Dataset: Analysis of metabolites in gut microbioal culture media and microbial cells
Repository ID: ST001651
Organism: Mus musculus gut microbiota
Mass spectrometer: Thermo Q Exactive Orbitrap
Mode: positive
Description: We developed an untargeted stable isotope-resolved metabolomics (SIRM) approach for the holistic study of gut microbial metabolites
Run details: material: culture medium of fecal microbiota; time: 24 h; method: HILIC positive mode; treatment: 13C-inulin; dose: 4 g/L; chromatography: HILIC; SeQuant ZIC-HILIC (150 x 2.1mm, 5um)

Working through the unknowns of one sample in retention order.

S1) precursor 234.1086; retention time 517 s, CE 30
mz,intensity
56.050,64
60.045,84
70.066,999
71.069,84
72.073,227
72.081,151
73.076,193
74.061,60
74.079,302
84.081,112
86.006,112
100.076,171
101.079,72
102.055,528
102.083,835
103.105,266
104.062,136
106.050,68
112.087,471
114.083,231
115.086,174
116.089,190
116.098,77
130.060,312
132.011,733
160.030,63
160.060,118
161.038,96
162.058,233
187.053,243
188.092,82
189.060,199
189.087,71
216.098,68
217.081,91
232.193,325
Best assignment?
Likely formula C8H15N3O5 ([M+H]+, ion C8H16N3O5+). Much of the strong signal is not assigned to this ion. The spectrum may be mixed.

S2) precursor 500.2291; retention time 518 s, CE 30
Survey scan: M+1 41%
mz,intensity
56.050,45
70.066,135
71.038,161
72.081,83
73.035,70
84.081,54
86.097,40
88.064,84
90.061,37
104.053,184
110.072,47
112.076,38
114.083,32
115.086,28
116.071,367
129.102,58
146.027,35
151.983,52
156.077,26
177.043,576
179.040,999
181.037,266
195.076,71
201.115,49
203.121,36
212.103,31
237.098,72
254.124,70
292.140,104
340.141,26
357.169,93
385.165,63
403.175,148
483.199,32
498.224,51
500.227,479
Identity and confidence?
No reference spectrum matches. No confident formula. Fragments with one fitting formula: 129.102 C6H13N2O+, 116.071 C5H10NO2+, 84.081 C5H10N+, 72.081 C4H10N+, 70.066 C4H8N+.

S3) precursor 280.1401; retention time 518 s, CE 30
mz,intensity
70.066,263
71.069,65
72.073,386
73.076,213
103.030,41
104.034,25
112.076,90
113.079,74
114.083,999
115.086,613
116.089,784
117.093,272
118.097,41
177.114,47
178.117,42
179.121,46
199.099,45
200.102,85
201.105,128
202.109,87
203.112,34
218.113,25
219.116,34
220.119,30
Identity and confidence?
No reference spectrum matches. No confident formula. Fragments with one fitting formula: 112.076 C6H10NO+, 73.076 C3H9N2+, 70.066 C4H8N+. Often a marker: 70.066 (proline immonium); isomers are possible.

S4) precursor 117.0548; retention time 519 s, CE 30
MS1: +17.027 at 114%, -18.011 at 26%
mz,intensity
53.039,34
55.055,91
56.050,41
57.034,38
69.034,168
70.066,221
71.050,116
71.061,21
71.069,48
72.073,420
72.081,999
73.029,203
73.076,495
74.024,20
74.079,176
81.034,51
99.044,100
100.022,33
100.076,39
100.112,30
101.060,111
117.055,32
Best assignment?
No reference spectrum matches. No confident formula. Mass differences fit CH2O2 to 71.050. Fragments with one fitting formula: 101.060 C5H9O2+, 99.044 C5H7O2+, 73.029 C3H5O2+, 71.050 C4H7O+.

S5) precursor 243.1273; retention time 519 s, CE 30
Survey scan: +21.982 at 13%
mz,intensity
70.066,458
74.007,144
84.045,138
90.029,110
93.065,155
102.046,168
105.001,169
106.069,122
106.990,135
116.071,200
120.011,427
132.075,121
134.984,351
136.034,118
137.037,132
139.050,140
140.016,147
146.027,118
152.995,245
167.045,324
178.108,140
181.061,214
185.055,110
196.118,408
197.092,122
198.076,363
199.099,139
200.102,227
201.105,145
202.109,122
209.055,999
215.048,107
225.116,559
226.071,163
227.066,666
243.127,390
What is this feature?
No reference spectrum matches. No confident formula. Mass differences fit H2O to 225.116.

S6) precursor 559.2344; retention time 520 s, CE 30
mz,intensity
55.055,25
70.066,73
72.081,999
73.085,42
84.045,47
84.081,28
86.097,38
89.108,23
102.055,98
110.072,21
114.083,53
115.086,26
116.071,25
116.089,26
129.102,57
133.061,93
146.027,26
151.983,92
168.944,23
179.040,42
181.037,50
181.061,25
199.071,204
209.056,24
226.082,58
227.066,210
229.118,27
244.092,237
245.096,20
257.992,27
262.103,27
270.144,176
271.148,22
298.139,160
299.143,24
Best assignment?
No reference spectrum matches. No confident formula. Fragments with one fitting formula: 129.102 C6H13N2O+, 102.055 C4H8NO2+, 72.081 C4H10N+, 70.066 C4H8N+.

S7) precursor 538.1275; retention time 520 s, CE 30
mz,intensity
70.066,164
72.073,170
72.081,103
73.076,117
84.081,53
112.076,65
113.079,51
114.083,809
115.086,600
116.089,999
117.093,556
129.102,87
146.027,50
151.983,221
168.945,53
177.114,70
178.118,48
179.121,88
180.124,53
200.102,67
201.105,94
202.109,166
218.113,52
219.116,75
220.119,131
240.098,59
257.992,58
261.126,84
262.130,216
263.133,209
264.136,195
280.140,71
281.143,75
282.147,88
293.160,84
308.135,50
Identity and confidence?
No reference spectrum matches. No confident formula. Fragments with one fitting formula: 129.102 C6H13N2O+, 112.076 C6H10NO+, 84.081 C5H10N+, 73.076 C3H9N2+, 72.081 C4H10N+, 70.066 C4H8N+. Often a marker: 70.066 (proline immonium); isomers are possible.

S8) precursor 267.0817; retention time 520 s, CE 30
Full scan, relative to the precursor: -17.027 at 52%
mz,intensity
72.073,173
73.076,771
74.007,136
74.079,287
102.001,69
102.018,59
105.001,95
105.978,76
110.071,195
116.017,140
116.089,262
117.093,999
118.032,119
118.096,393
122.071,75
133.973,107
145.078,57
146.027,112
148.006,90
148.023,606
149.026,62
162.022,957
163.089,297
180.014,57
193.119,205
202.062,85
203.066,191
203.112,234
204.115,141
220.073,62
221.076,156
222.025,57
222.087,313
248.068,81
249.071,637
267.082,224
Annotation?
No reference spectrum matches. No confident formula. Mass differences fit H2O to 249.071, CH2O2 to 221.076, CH2O2 + H2O to 203.066. Fragments with one fitting formula: 73.076 C3H9N2+.

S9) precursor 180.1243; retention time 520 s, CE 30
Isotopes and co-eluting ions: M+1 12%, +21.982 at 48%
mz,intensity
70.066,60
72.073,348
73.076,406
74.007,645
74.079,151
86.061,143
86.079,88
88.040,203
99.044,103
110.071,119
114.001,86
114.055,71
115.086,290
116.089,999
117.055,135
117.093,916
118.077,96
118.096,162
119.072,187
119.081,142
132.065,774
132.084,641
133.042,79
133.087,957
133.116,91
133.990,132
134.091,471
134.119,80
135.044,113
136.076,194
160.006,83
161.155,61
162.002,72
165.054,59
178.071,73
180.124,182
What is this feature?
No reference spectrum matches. No confident formula. Fragments with one fitting formula: 110.071 C5H8N3+, 73.076 C3H9N2+.

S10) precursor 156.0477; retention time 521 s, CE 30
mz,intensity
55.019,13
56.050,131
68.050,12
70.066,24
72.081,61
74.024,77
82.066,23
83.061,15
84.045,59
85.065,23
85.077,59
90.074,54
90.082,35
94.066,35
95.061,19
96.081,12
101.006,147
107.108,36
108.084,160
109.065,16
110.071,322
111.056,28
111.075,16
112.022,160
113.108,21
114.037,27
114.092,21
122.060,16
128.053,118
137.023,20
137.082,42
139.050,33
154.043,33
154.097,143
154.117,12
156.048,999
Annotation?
Ion formula C7H10NOS+; adduct and structure open. May be an in-source fragment.

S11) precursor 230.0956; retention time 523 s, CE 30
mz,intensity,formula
70.066,999,C4H8N+ (loss of C5H8N2O2S)
71.069,47,
73.029,22,
99.092,293,C5H11N2+ (loss of C4H5NO2S)
100.076,208,C5H10NO+ (loss of C4H6N2OS)
101.079,38,
114.092,22,
120.011,25,
133.061,58,
161.038,73,C5H9N2O2S+ (loss of C4H7N)
213.069,20,
213.087,64,
What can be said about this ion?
Ion formula probably C9H16N3O2S+. The spectrum may be mixed.

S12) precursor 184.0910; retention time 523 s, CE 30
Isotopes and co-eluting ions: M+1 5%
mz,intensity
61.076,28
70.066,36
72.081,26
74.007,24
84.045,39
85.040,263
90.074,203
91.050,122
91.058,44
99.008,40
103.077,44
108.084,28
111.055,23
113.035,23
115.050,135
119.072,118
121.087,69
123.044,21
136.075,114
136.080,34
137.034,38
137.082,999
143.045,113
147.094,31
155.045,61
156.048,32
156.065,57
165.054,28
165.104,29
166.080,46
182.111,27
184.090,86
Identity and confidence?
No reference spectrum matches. No confident formula.

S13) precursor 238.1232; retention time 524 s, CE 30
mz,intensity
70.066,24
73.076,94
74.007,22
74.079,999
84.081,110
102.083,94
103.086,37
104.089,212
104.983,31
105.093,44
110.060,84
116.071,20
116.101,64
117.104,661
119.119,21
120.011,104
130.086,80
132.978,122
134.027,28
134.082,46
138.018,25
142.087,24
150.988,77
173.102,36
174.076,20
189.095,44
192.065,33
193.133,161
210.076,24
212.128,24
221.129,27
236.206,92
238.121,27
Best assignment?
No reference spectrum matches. No confident formula. Fragments with one fitting formula: 130.086 C6H12NO2+, 84.081 C5H10N+, 73.076 C3H9N2+.

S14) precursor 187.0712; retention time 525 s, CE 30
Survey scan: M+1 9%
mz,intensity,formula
58.066,71,C3H8N+ (loss of C4H3NO4)
70.066,20,
72.081,24,
82.066,42,C5H8N+ (loss of C2H3NO4)
84.045,35,
95.061,91,C5H7N2+ (loss of C2H4O4)
102.055,32,
115.050,26,
128.071,119,C6H10NO2+ (loss of CHNO2)
130.050,80,C5H8NO3+ (loss of C2H3NO)
140.070,66,
141.066,950,C6H9N2O2+ (loss of CH2O2)
141.102,303,
142.069,65,
142.077,181,
142.086,35,
142.105,24,
143.045,22,
143.081,29,
145.061,49,C5H9N2O3+ (loss of C2H2O)
145.097,22,
169.061,46,C7H9N2O3+ (loss of H2O)
170.081,194,
171.149,19,
187.071,999,C7H11N2O4+ precursor
What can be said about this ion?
Likely formula C7H10N2O4 ([M+H]+, ion C7H11N2O4+). Class: Carboxylic acids and derivatives.

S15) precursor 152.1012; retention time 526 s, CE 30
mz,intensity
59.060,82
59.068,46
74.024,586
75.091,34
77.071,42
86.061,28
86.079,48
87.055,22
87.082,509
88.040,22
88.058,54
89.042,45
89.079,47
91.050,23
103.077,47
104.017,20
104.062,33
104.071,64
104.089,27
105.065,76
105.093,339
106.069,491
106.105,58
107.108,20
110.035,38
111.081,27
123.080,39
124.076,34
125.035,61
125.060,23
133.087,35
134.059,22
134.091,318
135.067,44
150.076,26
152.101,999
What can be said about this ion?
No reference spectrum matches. No confident formula. Mass differences fit H2O to 134.091. Fragments with one fitting formula: 77.071 C2H9N2O+, 75.091 C3H11N2+, 59.060 C2H7N2+. The spectrum may be mixed.
